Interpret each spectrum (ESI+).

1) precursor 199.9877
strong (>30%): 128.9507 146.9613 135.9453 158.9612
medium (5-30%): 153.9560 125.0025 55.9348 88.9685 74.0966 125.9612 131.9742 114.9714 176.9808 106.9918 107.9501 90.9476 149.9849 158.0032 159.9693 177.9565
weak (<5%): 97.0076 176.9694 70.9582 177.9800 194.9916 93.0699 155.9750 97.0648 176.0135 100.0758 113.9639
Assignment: Likely inorganic or metal-containing ion. Estimated probability 0.80. tR 2.6 min.

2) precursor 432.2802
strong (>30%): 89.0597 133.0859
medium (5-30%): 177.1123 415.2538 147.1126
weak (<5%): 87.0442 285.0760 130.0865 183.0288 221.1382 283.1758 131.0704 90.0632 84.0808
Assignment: [M+NH4]+ of C18H38O10, probably Nonaethylene glycol, OCCOCCOCCOCCOCCOCCOCCOCCOCCO. Likely class: Organooxygen compounds. Estimated probability 0.87. tR 2.6 min.
Assigned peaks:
  87.0442: C4H7O2+
  89.0597: C4H9O2+
  133.0859: C6H13O3+
  177.1123: C8H17O4+
  415.2538: C18H39O10+ (loss of NH3)
Chance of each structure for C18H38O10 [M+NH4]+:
  Nonaethylene glycol, OCCOCCOCCOCCOCCOCCOCCOCCOCCO, p=0.87
  other, p=0.13

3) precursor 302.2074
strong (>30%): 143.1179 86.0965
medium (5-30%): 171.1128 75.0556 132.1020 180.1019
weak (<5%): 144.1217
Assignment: Tentatively Gly-Leu-Ile, CCC(C)C(NC(=O)C(CC(C)C)NC(=O)CN)C(=O)O or a related isomer (C14H27N3O4, [M+H]+). Estimated probability 0.50. tR 2.6 min.
Assigned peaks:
  75.0556: C2H7N2O+
  86.0965: C5H12N+
  132.1020: C6H14NO2+
  143.1179: C7H15N2O+
  171.1128: C8H15N2O2+
Chance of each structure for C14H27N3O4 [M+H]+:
  Gly-Ile-Ile, CCC(C)C(NC(=O)C(NC(=O)CN)C(C)CC)C(=O)O, p=0.17
  Gly-Leu-Ile, CCC(C)C(NC(=O)C(CC(C)C)NC(=O)CN)C(=O)O, p=0.05
  Gly-Ile-Leu, CCC(C)C(NC(=O)CN)C(=O)NC(CC(C)C)C(=O)O, p=0.04
  other, p=0.74

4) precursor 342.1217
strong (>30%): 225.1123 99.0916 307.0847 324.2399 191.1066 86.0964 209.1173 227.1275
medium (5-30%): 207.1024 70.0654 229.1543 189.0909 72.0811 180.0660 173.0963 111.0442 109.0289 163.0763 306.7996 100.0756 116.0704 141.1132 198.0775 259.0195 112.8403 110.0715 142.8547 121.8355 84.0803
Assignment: Mass differences fit H2O + NH3 to 307.0847. By mass alone: 141.1132 C6H13N4+, 116.0704 C5H10NO2+, 111.0442 C6H7O2+, 110.0715 C5H8N3+, 109.0289 C6H5O2+, 100.0756 C5H10NO+, 99.0916 C5H11N2+, 86.0964 C5H12N+, 84.0803 C5H10N+, 72.0811 C4H10N+, 70.0654 C4H8N+. Often a marker: 86.0964 (leucine or isoleucine immonium), 70.0654 (proline immonium); isomers are possible. Tentative formulas, best first: C15H21ClN3O4+ 0.11. tR 2.7 min.

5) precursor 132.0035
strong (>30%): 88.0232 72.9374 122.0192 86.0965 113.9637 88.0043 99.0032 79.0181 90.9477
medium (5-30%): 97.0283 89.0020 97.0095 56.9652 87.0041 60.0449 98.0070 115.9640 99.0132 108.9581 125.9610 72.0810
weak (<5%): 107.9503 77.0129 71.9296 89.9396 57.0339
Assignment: No confident match or formula. tR 2.7 min.

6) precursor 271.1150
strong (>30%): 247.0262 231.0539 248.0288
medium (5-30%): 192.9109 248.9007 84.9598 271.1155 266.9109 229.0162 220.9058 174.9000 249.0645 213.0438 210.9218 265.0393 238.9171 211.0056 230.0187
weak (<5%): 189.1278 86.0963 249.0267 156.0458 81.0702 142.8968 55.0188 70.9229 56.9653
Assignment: Likely inorganic or metal-containing ion. This scan alone may not settle the call. Estimated probability 0.78. tR 2.7 min.

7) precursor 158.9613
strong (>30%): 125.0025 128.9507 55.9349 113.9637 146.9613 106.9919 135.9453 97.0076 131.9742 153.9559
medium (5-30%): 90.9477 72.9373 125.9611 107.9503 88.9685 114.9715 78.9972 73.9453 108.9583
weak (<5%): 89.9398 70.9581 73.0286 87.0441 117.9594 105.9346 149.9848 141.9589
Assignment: Likely inorganic or metal-containing ion. Estimated probability 0.80. tR 2.7 min.

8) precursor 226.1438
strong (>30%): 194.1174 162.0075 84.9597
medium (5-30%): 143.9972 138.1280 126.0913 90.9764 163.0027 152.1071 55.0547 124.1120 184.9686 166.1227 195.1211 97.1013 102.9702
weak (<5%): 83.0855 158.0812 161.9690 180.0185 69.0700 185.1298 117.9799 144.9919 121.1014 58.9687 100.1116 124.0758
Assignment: C12H20NO3+; most likely C12H19NO3 as [M+H]+. No structure assigned. Estimated probability 0.70. tR 2.7 min.
Assigned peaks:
  55.0547: C4H7+
  83.0855: C6H11+
  97.1013: C7H13+
  124.1120: C8H14N+
  126.0913: C7H12NO+
  138.1280: C9H16N+ (loss of C3H4O3)
  152.1071: C9H14NO+ (loss of C3H6O2)
  158.0812: C7H12NO3+ (loss of C5H8)
  166.1227: C10H16NO+ (loss of C2H4O2)
  194.1174: C11H16NO2+ (loss of CH4O)

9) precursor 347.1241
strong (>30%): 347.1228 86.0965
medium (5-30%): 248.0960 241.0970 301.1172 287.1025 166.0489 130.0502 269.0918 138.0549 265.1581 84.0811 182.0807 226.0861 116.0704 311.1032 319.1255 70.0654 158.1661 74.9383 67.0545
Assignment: Ion formula probably C17H19N2O6+. This scan alone may not settle the call. Estimated probability 0.76. tR 2.7 min.
Assigned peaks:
  67.0545: C5H7+
  70.0654: C4H8N+
  84.0811: C5H10N+
  86.0965: C5H12N+
  116.0704: C5H10NO2+
  130.0502: C5H8NO3+
  138.0549: C7H8NO2+
  182.0807: C9H12NO3+
  226.0861: C14H12NO2+
  241.0970: C14H13N2O2+
  269.0918: C15H13N2O3+ (loss of C2H6O3)
  287.1025: C15H15N2O4+ (loss of C2H4O2)
  301.1172: C16H17N2O4+ (loss of CH2O2)
  311.1032: C17H15N2O4+ (loss of 2 H2O)
  347.1228: C17H19N2O6+ (precursor)

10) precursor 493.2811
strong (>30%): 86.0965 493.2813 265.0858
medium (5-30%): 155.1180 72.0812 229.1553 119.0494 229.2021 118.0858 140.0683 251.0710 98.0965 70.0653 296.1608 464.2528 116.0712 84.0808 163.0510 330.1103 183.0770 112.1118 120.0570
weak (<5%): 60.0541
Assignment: Tentatively O=C1C2c3cc(ccc3OC2c2ccc(O)cc2)C2CC(O)=NCCCN1CCCCNCCCN2 or a related isomer (C28H36N4O4, [M+H]+). Likely class: 2-arylbenzofuran flavonoids. This scan alone may not settle the call. Estimated probability 0.51. tR 2.7 min.
Assigned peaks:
  70.0653: C4H8N+
  72.0812: C4H10N+
  84.0808: C5H10N+
  86.0965: C5H12N+
  98.0965: C6H12N+
  112.1118: C7H14N+
  116.0712: C5H10NO2+
  118.0858: C5H12NO2+
  119.0494: C8H7O+
  155.1180: C8H15N2O+
  163.0510: C8H7N2O2+
  183.0770: C8H11N2O3+
  229.1553: C11H21N2O3+
  229.2021: C11H25N4O+
  251.0710: C16H11O3+
  265.0858: C17H13O3+
  296.1608: C14H22N3O4+
  464.2528: C27H34N3O4+ (loss of CH3N)
  493.2813: C28H37N4O4+ (precursor)
Chance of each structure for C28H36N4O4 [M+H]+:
  O=C1C2c3cc(ccc3OC2c2ccc(O)cc2)C2CC(O)=NCCCN1CCCCNCCCN2, p=0.30
  O=C1CC2NCCCCNCCCN(CCCN1)C(=O)C1c3cc2ccc3OC1c1ccc(O)cc1, p=0.07
  O=C1CC2NCCCNCCCCN(CCCN1)C(=O)C=Cc1ccc(O)c(c1)Oc1ccc2cc1, p=0.06
  O=C1CC2NCCCNCCCCN(CCCN1)C(=O)C1c3c(cccc32)OC1c1ccc(O)cc1, p=0.05
  other, p=0.52

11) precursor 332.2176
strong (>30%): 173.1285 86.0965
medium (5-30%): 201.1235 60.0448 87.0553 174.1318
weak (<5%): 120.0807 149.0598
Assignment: Tentatively Ser-Ile-Leu, CCC(C)C(NC(=O)C(N)CO)C(=O)NC(CC(C)C)C(=O)O or a related isomer (C15H29N3O5, [M+H]+). Likely class: Carboxylic acids and derivatives. Estimated probability 0.51. tR 2.7 min.
Assigned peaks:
  60.0448: C2H6NO+
  86.0965: C5H12N+
  87.0553: C3H7N2O+
  120.0807: C8H10N+
  149.0598: C9H9O2+
  173.1285: C8H17N2O2+
  201.1235: C9H17N2O3+
Chance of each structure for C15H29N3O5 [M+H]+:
  Ser-Ile-Ile, CCC(C)C(NC(=O)C(NC(=O)C(N)CO)C(C)CC)C(=O)O, p=0.16
  Ser-Ile-Leu, CCC(C)C(NC(=O)C(N)CO)C(=O)NC(CC(C)C)C(=O)O, p=0.10
  Ser-Leu-Leu, CC(C)CC(NC(=O)C(CC(C)C)NC(=O)C(N)CO)C(=O)O, p=0.04
  Ser-Leu-Ile, CCC(C)C(NC(=O)C(CC(C)C)NC(=O)C(N)CO)C(=O)O, p=0.04
  other, p=0.66

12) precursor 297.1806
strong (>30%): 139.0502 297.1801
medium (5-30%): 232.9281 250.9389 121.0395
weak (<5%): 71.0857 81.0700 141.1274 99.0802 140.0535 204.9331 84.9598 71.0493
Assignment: Likely inorganic or metal-containing ion. This scan alone may not settle the call. Estimated probability 0.70. tR 2.7 min.

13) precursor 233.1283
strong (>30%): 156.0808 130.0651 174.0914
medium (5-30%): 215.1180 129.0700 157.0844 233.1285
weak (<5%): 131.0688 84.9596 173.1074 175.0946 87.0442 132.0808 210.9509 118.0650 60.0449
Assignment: [M+H]+ of C13H16N2O2; best candidate, uncertain: N-acetyl-l-tryptophanol, CC(=O)NC(CO)Cc1c[nH]c2ccccc12. Likely class: Indoles and derivatives. Estimated probability 0.62. tR 2.7 min.
Assigned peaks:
  129.0700: C10H9+
  130.0651: C9H8N+
  156.0808: C11H10N+ (loss of C2H7NO2)
  174.0914: C11H12NO+ (loss of C2H5NO)
  215.1180: C13H15N2O+ (loss of H2O)
  233.1285: C13H17N2O2+ (precursor)
Chance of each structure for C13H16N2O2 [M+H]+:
  N-acetyl-l-tryptophanol, CC(=O)NC(CO)Cc1c[nH]c2ccccc12, p=0.62
  other, p=0.38

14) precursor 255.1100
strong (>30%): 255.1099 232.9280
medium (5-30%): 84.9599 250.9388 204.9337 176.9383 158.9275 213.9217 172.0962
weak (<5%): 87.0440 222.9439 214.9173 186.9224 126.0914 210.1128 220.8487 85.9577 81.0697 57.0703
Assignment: Composition C13H16N2NaO2+; not identified further. Another ion of the same compound would help confirm this. tR 2.8 min.

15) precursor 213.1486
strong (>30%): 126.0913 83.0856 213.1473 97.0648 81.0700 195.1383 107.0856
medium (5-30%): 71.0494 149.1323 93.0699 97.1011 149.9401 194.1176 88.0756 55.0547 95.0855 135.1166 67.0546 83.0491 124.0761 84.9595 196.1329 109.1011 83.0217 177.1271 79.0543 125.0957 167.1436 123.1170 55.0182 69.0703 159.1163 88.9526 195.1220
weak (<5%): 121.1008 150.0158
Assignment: Composition C12H21O3+; not identified further. Estimated probability 0.99. tR 2.8 min.
Assigned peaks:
  55.0182: C3H3O+
  55.0547: C4H7+
  67.0546: C5H7+
  69.0703: C5H9+
  71.0494: C4H7O+
  79.0543: C6H7+
  81.0700: C6H9+
  83.0491: C5H7O+
  83.0856: C6H11+
  93.0699: C7H9+
  95.0855: C7H11+
  97.0648: C6H9O+
  97.1011: C7H13+
  107.0856: C8H11+
  109.1011: C8H13+
  121.1008: C9H13+ (loss of C3H8O3)
  123.1170: C9H15+ (loss of C3H6O3)
  125.0957: C8H13O+ (loss of C4H8O2)
  135.1166: C10H15+ (loss of C2H6O3)
  149.1323: C11H17+ (loss of CH2O2 + H2O)
  159.1163: C12H15+ (loss of 3 H2O)
  167.1436: C11H19O+ (loss of CH2O2)
  177.1271: C12H17O+ (loss of 2 H2O)
  195.1383: C12H19O2+ (loss of H2O)
  213.1473: C12H21O3+ (precursor)

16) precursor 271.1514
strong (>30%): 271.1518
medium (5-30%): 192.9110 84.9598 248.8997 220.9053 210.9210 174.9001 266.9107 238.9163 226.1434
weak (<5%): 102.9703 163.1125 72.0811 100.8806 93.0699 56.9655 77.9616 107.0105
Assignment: Likely inorganic or metal-containing ion. Estimated probability 0.80. tR 2.8 min.

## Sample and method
Organism or sample type: Mus musculus
Acquired on: Q Exactive
Preparation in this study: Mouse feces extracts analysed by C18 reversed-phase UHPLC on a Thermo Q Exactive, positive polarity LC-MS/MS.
Sample: material: feces; medium: low-fat diet; genotype: Fpr1 knockout
Dataset: SEED - Fpr1
Tags: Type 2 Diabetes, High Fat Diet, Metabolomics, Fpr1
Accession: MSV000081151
